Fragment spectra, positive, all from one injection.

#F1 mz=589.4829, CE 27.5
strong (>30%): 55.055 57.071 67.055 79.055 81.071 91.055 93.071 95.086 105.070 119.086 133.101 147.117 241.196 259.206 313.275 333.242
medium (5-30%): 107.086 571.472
Likely formula C37H64O5 ([M+H]+, ion C37H65O5+). Likely class: Glycerolipids.
Peaks: 571.472: C37H63O4+ | 313.275: C19H37O3+ | 259.206: C18H27O+ | 241.196: C18H25+ | 147.117: C11H15+ | 133.101: C10H13+ | 119.086: C9H11+ | 107.086: C8H11+ | 105.070: C8H9+ | 95.086: C7H11+ | 93.071: C7H9+ | 91.055: C7H7+ | 81.071: C6H9+ | 79.055: C6H7+ | 67.055: C5H7+ | 57.071: C4H9+ | 55.055: C4H7+

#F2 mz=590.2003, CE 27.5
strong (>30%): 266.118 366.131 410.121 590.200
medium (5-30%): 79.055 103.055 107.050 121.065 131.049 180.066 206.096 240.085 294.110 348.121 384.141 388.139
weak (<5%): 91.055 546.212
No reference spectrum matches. Tentative formulas, best first: C25H37NO13P+ (score 0.30, explains 100%); C30H33NNaO10+ (score 0.19, explains 100%). Low-mass fragments fit 121.065 C8H9O+, 107.050 C7H7O+, 103.055 C8H7+, 79.055 C6H7+.

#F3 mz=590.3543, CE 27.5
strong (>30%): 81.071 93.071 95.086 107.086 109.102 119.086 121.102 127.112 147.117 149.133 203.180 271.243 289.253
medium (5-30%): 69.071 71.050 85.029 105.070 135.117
Likely formula C29H48O11 ([M+NH4]+, ion C29H52NO11+).
Peaks: 289.253: C20H33O+ | 271.243: C20H31+ | 203.180: C15H23+ | 149.133: C11H17+ | 147.117: C11H15+ | 135.117: C10H15+ | 127.112: C8H15O+ | 121.102: C9H13+ | 119.086: C9H11+ | 109.102: C8H13+ | 107.086: C8H11+ | 105.070: C8H9+ | 95.086: C7H11+ | 93.071: C7H9+ | 85.029: C4H5O2+ | 81.071: C6H9+ | 71.050: C4H7O+ | 69.071: C5H9+

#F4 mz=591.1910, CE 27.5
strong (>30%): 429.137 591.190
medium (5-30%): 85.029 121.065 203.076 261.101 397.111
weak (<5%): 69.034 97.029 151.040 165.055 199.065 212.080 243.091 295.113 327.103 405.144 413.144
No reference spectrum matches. No formula scored well. Low-mass fragments fit 121.065 C8H9O+, 97.029 C5H5O2+, 85.029 C4H5O2+.

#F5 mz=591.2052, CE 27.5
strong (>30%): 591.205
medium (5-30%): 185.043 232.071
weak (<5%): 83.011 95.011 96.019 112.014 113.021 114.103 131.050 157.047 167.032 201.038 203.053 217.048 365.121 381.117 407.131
Likely formula C27H36O13 ([M+Na]+, ion C27H36NaO13+).
Peaks: 591.205: precursor | 407.131: C18H24NaO9+ | 381.117: C16H22NaO9+ | 365.121: C16H22NaO8+ | 232.071: C11H13NaO4+• | 217.048: C10H10NaO4+ | 203.053: C6H12NaO6+ | 201.038: C6H10NaO6+ | 185.043: C6H10NaO5+ | 167.032: C6H8NaO4+ | 157.047: C5H10NaO4+ | 131.050: C9H7O+ | 113.021: C3H6NaO3+ | 95.011: C3H4NaO2+ | 83.011: C2H4NaO2+
Structure candidates for C27H36O13 [M+Na]+, most likely first: 0.06 Citrusin B, COc1cc(C(O)C(CO)Oc2c(OC)cc(C=CCO)cc2OC)ccc1OC1OC(CO)C(O)C(O)C1O | 0.05 COc1cc(C(O)C(COC2OC(CO)C(O)C(O)C2O)Oc2c(OC)cc(C=CCO)cc2OC)ccc1O | 0.05 Guaiacylglycerol beta-sinapyl ether 7-O-glucoside, COc1cc(C(OC2OC(CO)C(O)C(O)C2O)C(CO)Oc2c(OC)cc(C=CCO)cc2OC)ccc1O | 0.84 something else

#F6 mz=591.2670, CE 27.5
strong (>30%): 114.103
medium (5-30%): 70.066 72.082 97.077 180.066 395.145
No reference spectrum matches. No formula scored well. Low-mass fragments fit 114.103 C5H12N3+, 97.077 C5H9N2+.

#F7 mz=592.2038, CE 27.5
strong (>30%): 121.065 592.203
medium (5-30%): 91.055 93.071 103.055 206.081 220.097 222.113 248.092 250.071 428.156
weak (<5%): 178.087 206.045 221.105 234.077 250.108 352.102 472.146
Tentative composition C28H34NO13+.
Peaks: 592.203: precursor | 472.146: C20H26NO12+ | 428.156: C19H26NO10+ | 250.108: C13H16NO4+ | 250.071: C12H12NO5+ | 248.092: C13H14NO4+ | 234.077: C12H12NO4+ | 222.113: C12H16NO3+ | 221.105: C12H15NO3+• | 220.097: C12H14NO3+ | 206.081: C11H12NO3+ | 206.045: C10H8NO4+ | 178.087: C10H12NO2+ | 121.065: C8H9O+ | 103.055: C8H7+ | 93.071: C7H9+ | 91.055: C7H7+

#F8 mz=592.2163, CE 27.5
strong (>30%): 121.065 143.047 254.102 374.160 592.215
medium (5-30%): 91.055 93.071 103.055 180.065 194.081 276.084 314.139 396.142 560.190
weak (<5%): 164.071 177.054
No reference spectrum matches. Tentative formulas, best first: C30H35NNaO10+ (score 0.14, explains 89%). Low-mass fragments fit 121.065 C8H9O+, 103.055 C8H7+, 93.071 C7H9+, 91.055 C7H7+.

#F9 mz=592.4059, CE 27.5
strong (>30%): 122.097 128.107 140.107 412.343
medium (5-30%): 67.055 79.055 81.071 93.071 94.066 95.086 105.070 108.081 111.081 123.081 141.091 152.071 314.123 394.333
Probably HexCer 24:1;O4, C30H57NO10, as [M+H]+.
Peaks: 412.343: C24H46NO4+ | 394.333: C24H44NO3+ | 152.071: C8H10NO2+ | 141.091: C8H13O2+ | 140.107: C8H14NO+ | 128.107: C7H14NO+ | 123.081: C8H11O+ | 122.097: C8H12N+ | 111.081: C7H11O+ | 108.081: C7H10N+ | 105.070: C8H9+ | 95.086: C7H11+ | 94.066: C6H8N+ | 93.071: C7H9+ | 81.071: C6H9+ | 79.055: C6H7+ | 67.055: C5H7+

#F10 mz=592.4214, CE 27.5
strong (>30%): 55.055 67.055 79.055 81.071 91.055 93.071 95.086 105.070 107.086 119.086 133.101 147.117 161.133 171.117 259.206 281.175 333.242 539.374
Tentative composition C34H58NO7+.
Peaks: 539.374: C34H51O5+ | 333.242: C21H33O3+ | 281.175: C16H25O4+ | 259.206: C18H27O+ | 171.117: C13H15+ | 161.133: C12H17+ | 147.117: C11H15+ | 133.101: C10H13+ | 119.086: C9H11+ | 107.086: C8H11+ | 105.070: C8H9+ | 95.086: C7H11+ | 93.071: C7H9+ | 91.055: C7H7+ | 81.071: C6H9+ | 79.055: C6H7+ | 67.055: C5H7+ | 55.055: C4H7+

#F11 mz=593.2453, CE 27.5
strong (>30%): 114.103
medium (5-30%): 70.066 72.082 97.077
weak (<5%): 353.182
Tentative composition C27H37N4O11+.
Peaks: 114.103: C5H12N3+ | 97.077: C5H9N2+ | 72.082: C4H10N+ | 70.066: C4H8N+

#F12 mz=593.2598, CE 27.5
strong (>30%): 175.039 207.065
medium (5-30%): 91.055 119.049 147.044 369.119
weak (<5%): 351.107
Tentative composition C30H41O12+.
Peaks: 369.119: C17H21O9+ | 351.107: C17H19O8+ | 207.065: C11H11O4+ | 175.039: C10H7O3+ | 147.044: C9H7O2+ | 119.049: C8H7O+ | 91.055: C7H7+

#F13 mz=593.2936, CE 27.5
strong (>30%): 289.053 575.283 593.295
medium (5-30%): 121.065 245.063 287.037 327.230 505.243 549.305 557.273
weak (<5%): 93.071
Likely formula C29H46O11 ([M+Na]+, ion C29H46NaO11+). Likely class: Prenol lipids.
Peaks: 593.295: precursor | 575.283: C29H44NaO10+ | 549.305: C28H46NaO9+ | 327.230: C20H32NaO2+ | 289.053: C9H14NaO9+ | 287.037: C9H12NaO9+ | 245.063: C8H14NaO7+ | 121.065: C8H9O+ | 93.071: C7H9+

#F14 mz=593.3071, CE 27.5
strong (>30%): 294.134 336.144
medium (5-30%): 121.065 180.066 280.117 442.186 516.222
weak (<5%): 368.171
Tentative composition C30H45N2O10+.
Peaks: 368.171: C18H26NO7+ | 336.144: C17H22NO6+ | 294.134: C15H20NO5+ | 180.066: C9H10NO3+ | 121.065: C8H9O+
Structure candidates for C30H44N2O10 [M+H]+, most likely first: 0.16 Methyl geldanamycinate, COC(=O)C(C)=CC=CC(OC)C(OC(N)=O)C(C)=CC(C)C(O)C(CC(C)CC1=C(OC)C(=O)C=C(N)C1=O)OC | 0.84 something else

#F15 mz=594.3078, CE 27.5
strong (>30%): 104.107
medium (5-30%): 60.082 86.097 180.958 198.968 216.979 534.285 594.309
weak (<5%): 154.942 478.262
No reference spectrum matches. Tentative formulas, best first: C29H49NNaO8S+ (score 0.24, explains 88%). Low-mass fragments fit 104.107 C5H14NO+, 86.097 C5H12N+. Commonly read as 104.107 (choline), though other structures fit.

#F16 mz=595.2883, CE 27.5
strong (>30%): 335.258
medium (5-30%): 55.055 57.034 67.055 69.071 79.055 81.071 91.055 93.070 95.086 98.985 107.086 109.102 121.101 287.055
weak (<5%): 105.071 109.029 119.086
A weak lead: LPI 18:3, C27H47O12P, [M+H]+.
Peaks: 335.258: C21H35O3+ | 287.055: C15H11O6+ | 121.101: C9H13+ | 119.086: C9H11+ | 109.102: C8H13+ | 109.029: C6H5O2+ | 107.086: C8H11+ | 105.071: C8H9+ | 98.985: H4O4P+ | 95.086: C7H11+ | 93.070: C7H9+ | 91.055: C7H7+ | 81.071: C6H9+ | 79.055: C6H7+ | 69.071: C5H9+ | 67.055: C5H7+ | 57.034: C3H5O+ | 55.055: C4H7+

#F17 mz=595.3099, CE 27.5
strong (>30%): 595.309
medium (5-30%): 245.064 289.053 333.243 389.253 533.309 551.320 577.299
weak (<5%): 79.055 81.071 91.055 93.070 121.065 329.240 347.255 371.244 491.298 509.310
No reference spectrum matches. No formula scored well. Mass differences fit CO2 to 551.320, C3H2O3 to 509.310. Low-mass fragments fit 121.065 C8H9O+, 93.070 C7H9+, 91.055 C7H7+, 81.071 C6H9+.

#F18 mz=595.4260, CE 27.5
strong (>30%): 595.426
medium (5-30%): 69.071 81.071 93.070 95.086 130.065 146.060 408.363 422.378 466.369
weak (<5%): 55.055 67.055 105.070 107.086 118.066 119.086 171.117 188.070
Tentative composition C40H55N2O2+.
Peaks: 595.426: precursor | 466.369: C31H48NO2+ | 422.378: C30H48N+ | 408.363: C29H46N+ | 188.070: C11H10NO2+ | 171.117: C13H15+ | 146.060: C9H8NO+ | 130.065: C9H8N+ | 119.086: C9H11+ | 118.066: C8H8N+ | 107.086: C8H11+ | 105.070: C8H9+ | 95.086: C7H11+ | 93.070: C7H9+ | 81.071: C6H9+ | 69.071: C5H9+ | 67.055: C5H7+ | 55.055: C4H7+

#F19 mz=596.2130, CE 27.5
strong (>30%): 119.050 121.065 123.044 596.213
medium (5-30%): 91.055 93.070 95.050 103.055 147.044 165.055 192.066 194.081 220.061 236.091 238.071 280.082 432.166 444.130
Tentative composition C31H34NO11+.
Peaks: 596.213: precursor | 444.130: C22H22NO9+ | 432.166: C22H26NO8+ | 280.082: C13H14NO6+ | 238.071: C11H12NO5+ | 236.091: C12H14NO4+ | 220.061: C11H10NO4+ | 194.081: C10H12NO3+ | 192.066: C10H10NO3+ | 165.055: C9H9O3+ | 147.044: C9H7O2+ | 123.044: C7H7O2+ | 121.065: C8H9O+ | 119.050: C8H7O+ | 103.055: C8H7+ | 95.050: C6H7O+ | 93.070: C7H9+ | 91.055: C7H7+

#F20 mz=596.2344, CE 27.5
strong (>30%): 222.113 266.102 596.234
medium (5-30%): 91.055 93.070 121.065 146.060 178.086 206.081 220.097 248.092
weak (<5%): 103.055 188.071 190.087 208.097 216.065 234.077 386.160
Tentative composition C28H38NO13+.
Peaks: 596.234: precursor | 386.160: C21H24NO6+ | 266.102: C13H16NO5+ | 248.092: C13H14NO4+ | 234.077: C12H12NO4+ | 222.113: C12H16NO3+ | 220.097: C12H14NO3+ | 216.065: C12H10NO3+ | 208.097: C11H14NO3+ | 206.081: C11H12NO3+ | 190.087: C11H12NO2+ | 188.071: C11H10NO2+ | 178.086: C10H12NO2+ | 146.060: C9H8NO+ | 121.065: C8H9O+ | 103.055: C8H7+ | 93.070: C7H9+ | 91.055: C7H7+

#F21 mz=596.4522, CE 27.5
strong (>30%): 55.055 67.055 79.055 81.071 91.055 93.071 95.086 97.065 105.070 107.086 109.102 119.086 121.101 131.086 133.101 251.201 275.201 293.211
Likely formula C34H58O7 ([M+NH4]+, ion C34H62NO7+).
Peaks: 293.211: C18H29O3+ | 275.201: C18H27O2+ | 251.201: C16H27O2+ | 133.101: C10H13+ | 131.086: C10H11+ | 121.101: C9H13+ | 119.086: C9H11+ | 109.102: C8H13+ | 107.086: C8H11+ | 105.070: C8H9+ | 97.065: C6H9O+ | 95.086: C7H11+ | 93.071: C7H9+ | 91.055: C7H7+ | 81.071: C6H9+ | 79.055: C6H7+ | 67.055: C5H7+ | 55.055: C4H7+

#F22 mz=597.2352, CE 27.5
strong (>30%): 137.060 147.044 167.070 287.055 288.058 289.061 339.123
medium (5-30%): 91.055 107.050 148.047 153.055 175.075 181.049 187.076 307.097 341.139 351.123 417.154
Likely formula C32H36O11 ([M+H]+, ion C32H37O11+).
Peaks: 417.154: C22H25O8+ | 351.123: C21H19O5+ | 341.139: C20H21O5+ | 339.123: C20H19O5+ | 307.097: C19H15O4+ | 287.055: C15H11O6+ | 187.076: C12H11O2+ | 181.049: C9H9O4+ | 175.075: C11H11O2+ | 167.070: C9H11O3+ | 153.055: C8H9O3+ | 147.044: C9H7O2+ | 137.060: C8H9O2+ | 107.050: C7H7O+ | 91.055: C7H7+

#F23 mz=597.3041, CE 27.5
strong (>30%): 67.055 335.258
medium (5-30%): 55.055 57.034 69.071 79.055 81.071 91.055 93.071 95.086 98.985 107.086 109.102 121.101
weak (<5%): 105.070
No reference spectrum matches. No formula scored well. Low-mass fragments fit 121.101 C9H13+, 109.102 C8H13+, 107.086 C8H11+, 95.086 C7H11+, 93.071 C7H9+, 91.055 C7H7+.

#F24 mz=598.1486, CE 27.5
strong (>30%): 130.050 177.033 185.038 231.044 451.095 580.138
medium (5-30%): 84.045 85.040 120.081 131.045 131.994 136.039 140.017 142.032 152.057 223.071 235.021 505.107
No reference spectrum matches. Tentative formulas, best first: C20H32N5O12S2+ (score 0.73, explains 100%); C28H28N3O10S+ (score 0.15, explains 92%). The first would be C20H31N5O12S2 as [M+H]+. Assuming C20H32N5O12S2+: fragments: 580.138 C20H30N5O11S2+, 505.107 C18H25N4O9S2+, 223.071 C10H11N2O4+, 142.032 C6H8NOS+, 140.017 C6H6NOS+, 136.039 C7H6NO2+, 131.045 C4H7N2O3+, 130.050 C5H8NO3+, 120.081 C8H10N+, 85.040 C3H5N2O+, 84.045 C4H6NO+. Mass differences fit H2O to 580.138.

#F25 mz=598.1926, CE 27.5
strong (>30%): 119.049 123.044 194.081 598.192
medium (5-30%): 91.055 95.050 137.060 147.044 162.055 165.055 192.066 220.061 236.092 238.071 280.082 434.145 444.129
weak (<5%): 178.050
Tentative composition C30H32NO12+.
Peaks: 598.192: precursor | 444.129: C22H22NO9+ | 434.145: C21H24NO9+ | 280.082: C13H14NO6+ | 238.071: C11H12NO5+ | 236.092: C12H14NO4+ | 220.061: C11H10NO4+ | 194.081: C10H12NO3+ | 192.066: C10H10NO3+ | 178.050: C9H8NO3+ | 165.055: C9H9O3+ | 162.055: C9H8NO2+ | 147.044: C9H7O2+ | 137.060: C8H9O2+ | 123.044: C7H7O2+ | 119.049: C8H7O+ | 95.050: C6H7O+ | 91.055: C7H7+

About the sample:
Source given for the study: Osmanthus fragrans
Mass spectrometer: Q Exactive
Project: Reference metabolome of Osmanthus fragrans, several tissues, redundant spectra removed
